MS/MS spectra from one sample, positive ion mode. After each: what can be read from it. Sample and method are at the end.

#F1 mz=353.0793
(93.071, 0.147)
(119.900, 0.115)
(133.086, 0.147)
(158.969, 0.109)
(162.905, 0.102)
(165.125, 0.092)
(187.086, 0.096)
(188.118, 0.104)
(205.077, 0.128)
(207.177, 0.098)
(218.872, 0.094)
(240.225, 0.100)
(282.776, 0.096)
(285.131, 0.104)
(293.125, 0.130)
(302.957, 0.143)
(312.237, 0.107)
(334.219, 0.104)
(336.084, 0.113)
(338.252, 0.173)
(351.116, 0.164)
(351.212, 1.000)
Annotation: Ion formula probably C18H18KO5+. Another ion of the same compound would help confirm this. Much of the strong signal is not assigned to this ion. Retention time: 9.7 min.

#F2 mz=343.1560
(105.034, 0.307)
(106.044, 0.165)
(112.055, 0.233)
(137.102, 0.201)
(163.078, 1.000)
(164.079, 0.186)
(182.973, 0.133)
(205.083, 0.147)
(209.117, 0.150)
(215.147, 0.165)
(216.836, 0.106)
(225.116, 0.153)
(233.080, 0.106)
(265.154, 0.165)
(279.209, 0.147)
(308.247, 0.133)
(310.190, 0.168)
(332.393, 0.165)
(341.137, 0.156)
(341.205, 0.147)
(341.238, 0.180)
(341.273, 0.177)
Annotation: Ion formula C20H23O5+; adduct and structure open. A better scan would help confirm this. Much of the strong signal is not assigned to this ion. Retention time: 9.8 min.

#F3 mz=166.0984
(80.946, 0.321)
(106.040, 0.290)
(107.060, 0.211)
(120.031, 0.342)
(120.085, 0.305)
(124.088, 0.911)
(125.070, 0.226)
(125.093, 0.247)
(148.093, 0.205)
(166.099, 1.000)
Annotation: Mass differences fit C2H2O to 124.088. Low-mass fragments fit 107.060 C6H7N2+. Retention time: 9.9 min.

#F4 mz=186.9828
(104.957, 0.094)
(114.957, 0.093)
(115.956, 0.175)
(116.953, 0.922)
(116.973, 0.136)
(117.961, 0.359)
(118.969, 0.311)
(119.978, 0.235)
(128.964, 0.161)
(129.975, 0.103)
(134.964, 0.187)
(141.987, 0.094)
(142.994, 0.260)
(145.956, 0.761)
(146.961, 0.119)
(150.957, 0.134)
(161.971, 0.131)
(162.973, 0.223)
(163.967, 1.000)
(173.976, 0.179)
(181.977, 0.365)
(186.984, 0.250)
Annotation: Likely inorganic or metal-containing ion. Estimated probability 0.80. Retention time: 10.0 min.

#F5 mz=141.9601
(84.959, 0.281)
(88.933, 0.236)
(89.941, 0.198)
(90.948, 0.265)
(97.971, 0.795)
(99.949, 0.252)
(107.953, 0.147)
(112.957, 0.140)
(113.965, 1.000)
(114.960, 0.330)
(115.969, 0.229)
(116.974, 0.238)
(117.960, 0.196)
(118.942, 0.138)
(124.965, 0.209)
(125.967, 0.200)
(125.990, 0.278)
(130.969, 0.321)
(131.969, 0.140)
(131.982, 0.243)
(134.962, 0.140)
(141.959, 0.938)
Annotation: Likely inorganic or metal-containing ion. Estimated probability 0.65. Retention time: 10.0 min.

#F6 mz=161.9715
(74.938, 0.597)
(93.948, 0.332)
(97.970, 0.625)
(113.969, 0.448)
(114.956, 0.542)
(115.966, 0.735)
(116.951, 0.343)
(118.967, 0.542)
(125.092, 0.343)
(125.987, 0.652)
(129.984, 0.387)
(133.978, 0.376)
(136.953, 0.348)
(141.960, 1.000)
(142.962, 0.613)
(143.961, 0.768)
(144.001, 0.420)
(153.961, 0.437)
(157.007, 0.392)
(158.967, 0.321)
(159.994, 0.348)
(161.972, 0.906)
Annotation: Likely inorganic or metal-containing ion. Estimated probability 0.65. Retention time: 10.0 min.

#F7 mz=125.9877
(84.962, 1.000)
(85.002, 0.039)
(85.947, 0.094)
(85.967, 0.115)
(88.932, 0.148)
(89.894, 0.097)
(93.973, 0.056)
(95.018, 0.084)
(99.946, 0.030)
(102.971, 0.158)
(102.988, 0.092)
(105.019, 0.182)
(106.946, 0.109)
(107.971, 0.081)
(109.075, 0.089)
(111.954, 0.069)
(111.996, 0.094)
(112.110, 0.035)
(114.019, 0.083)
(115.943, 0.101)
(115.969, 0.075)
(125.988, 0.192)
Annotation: Likely inorganic or metal-containing ion. Estimated probability 0.65. Retention time: 10.0 min.

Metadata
Source: Homo sapiens
Acquired on: maXis
Preparation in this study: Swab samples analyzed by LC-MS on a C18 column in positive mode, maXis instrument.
This injection: method: C18 column, positive mode, maXis; material: skin swab, chest
Title: Surferbiome London
